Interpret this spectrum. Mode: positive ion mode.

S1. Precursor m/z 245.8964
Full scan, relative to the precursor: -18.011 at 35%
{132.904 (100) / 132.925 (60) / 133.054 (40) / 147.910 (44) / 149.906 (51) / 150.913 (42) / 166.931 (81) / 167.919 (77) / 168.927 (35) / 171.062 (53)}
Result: Likely inorganic or metal-containing ion. This scan alone may not settle the call. Elutes at 0.3 min. Energy setting: 15.

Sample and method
Mass spectrometer: Waters SYNAPT G2-S
